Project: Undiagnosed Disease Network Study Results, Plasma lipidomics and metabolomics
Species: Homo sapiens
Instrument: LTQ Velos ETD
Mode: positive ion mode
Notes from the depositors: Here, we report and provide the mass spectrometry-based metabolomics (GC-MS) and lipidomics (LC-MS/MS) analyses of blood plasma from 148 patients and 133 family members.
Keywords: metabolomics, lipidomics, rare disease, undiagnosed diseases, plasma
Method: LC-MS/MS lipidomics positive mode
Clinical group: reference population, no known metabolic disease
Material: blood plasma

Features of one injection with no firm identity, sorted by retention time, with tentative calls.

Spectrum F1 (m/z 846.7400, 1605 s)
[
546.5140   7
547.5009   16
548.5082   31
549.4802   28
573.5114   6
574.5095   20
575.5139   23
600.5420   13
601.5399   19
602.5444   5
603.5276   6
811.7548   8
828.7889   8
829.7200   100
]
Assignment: Tentative composition C53H98NO6+. The selected precursor is its M+2 isotope peak.

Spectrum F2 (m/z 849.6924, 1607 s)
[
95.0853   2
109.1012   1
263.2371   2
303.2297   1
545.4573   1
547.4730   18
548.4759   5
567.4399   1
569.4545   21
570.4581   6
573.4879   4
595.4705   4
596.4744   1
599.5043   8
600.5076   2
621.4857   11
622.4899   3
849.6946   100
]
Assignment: Tentative composition C53H94NaO6+.
Assigned peaks: 849.6946 = C53H94NaO6+ precursor; 621.4857 = C39H66NaO4+; 599.5043 = C39H67O4+; 573.4879 = C37H65O4+; 547.4730 = C35H63O4+; 545.4573 = C35H61O4+; 303.2297 = C18H32NaO2+; 263.2371 = C18H31O+; 109.1012 = C8H13+; 95.0853 = C7H11+

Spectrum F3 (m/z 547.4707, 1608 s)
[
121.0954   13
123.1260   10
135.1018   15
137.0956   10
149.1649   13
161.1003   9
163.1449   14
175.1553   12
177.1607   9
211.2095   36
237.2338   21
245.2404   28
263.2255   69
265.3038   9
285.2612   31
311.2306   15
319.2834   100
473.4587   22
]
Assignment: Tentative composition C35H63O4+. A better scan would help confirm this.

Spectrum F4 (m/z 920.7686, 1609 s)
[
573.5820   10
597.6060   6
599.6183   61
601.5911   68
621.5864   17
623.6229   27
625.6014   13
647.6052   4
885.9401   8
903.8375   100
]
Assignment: Tentative composition C59H102NO6+.

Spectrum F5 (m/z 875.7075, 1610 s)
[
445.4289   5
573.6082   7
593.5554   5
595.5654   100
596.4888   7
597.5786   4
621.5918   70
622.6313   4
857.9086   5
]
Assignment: Tentative composition C55H96NaO6+.
Assigned peaks: 621.5918 = C42H78NaO+; 597.5786 = C38H77O4+; 595.5654 = C38H75O4+

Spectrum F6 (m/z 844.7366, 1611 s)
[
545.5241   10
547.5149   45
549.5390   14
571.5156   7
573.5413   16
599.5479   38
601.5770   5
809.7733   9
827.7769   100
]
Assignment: Tentative composition C53H98NO6+. A better scan would help confirm this.

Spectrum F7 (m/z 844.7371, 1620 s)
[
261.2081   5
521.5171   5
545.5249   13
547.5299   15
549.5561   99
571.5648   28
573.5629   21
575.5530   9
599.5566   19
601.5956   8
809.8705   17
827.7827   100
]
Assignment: Tentative composition C53H98NO6+.

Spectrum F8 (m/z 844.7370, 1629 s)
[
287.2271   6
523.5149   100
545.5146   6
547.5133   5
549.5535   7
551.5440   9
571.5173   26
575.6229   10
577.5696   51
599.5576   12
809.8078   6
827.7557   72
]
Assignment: Tentative composition C53H98NO6+.

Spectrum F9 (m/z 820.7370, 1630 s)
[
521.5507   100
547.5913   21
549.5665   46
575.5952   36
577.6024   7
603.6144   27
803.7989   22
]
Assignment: Tentative composition C51H98NO6+. A better scan would help confirm this.

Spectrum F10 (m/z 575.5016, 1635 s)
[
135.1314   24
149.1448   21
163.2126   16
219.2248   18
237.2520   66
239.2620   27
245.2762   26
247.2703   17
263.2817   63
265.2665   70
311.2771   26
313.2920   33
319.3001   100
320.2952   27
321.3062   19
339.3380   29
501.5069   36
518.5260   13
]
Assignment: Tentative composition C37H67O4+.

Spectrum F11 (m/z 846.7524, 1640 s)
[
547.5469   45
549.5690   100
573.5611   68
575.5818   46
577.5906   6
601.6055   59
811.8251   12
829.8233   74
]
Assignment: Tentative composition C53H100NO6+.

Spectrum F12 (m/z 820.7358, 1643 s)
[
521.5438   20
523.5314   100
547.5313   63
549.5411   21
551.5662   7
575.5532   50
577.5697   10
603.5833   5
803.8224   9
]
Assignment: Composition C51H98NO6+; not identified further. A better scan would help confirm this.

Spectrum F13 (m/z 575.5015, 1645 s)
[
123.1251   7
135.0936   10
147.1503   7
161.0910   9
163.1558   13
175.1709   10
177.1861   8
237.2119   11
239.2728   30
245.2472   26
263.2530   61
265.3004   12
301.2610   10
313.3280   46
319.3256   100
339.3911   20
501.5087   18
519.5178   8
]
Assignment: Tentative composition C37H67O4+. A better scan would help confirm this.

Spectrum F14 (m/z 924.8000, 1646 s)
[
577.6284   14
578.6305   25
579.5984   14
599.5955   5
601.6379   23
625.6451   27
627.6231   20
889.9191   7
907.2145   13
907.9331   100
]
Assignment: Tentative composition C59H106NO6+.

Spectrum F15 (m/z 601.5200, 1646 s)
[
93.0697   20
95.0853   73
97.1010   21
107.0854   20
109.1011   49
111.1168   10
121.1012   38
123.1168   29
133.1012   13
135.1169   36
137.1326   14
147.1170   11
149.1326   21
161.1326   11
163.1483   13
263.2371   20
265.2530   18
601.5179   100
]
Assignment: C39H69O4+; most likely C39H70O5 as [M+H-H2O]+. No structure assigned.
Assigned peaks: 601.5179 = C39H69O4+ precursor; 265.2530 = C18H33O+; 263.2371 = C18H31O+; 163.1483 = C12H19+; 161.1326 = C12H17+; 149.1326 = C11H17+; 147.1170 = C11H15+; 137.1326 = C10H17+; 135.1169 = C10H15+; 133.1012 = C10H13+; 123.1168 = C9H15+; 121.1012 = C9H13+; 111.1168 = C8H15+; 109.1011 = C8H13+; 107.0854 = C8H11+; 97.1010 = C7H13+; 95.0853 = C7H11+; 93.0697 = C7H9+

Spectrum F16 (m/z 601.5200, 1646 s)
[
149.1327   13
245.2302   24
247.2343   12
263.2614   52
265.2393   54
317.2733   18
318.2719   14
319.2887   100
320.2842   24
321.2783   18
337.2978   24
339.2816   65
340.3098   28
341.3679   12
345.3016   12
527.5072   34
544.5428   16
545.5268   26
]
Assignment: Tentative composition C39H69O4+. A better scan would help confirm this.

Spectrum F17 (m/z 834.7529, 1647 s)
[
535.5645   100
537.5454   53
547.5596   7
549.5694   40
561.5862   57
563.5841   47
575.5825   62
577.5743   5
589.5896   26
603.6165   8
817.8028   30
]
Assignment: Tentative composition C52H100NO6+.

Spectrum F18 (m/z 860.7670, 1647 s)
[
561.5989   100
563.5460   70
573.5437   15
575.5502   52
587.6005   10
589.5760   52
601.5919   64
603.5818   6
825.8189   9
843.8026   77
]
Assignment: Composition C54H102NO6+; not identified further. A better scan would help confirm this.

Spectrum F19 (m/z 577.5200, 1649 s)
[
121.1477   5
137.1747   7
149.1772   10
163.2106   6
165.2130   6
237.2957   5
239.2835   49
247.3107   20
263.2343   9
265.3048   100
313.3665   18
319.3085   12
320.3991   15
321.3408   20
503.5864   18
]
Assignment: Composition C37H69O4+; not identified further. A better scan would help confirm this.

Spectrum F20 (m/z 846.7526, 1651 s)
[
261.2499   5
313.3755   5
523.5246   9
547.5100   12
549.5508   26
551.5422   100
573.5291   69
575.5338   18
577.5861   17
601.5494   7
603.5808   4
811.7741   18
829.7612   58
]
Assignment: Composition C53H100NO6+; not identified further. A better scan would help confirm this.

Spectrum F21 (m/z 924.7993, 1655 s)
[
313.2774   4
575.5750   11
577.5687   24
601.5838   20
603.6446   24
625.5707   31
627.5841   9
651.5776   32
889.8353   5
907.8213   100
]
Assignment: Tentative composition C59H106NO6+.

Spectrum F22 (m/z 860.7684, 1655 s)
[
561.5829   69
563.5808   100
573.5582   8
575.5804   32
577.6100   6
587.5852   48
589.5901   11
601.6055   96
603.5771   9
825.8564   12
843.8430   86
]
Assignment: Composition C54H102NO6+; not identified further. A better scan would help confirm this.

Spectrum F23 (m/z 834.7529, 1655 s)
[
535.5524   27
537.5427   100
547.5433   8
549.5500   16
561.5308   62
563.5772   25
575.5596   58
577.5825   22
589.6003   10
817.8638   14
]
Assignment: Tentative composition C52H100NO6+.

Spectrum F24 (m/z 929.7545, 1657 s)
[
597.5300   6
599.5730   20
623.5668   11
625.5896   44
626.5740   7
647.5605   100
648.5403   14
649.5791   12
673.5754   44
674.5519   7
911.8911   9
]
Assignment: C59H102NaO6+; most likely C59H102O6 as [M+Na]+. No structure assigned. Class: Glycerolipids. A better scan would help confirm this.

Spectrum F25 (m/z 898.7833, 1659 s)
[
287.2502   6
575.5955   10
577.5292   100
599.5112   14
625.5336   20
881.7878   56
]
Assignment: Composition C57H104NO6+; not identified further.
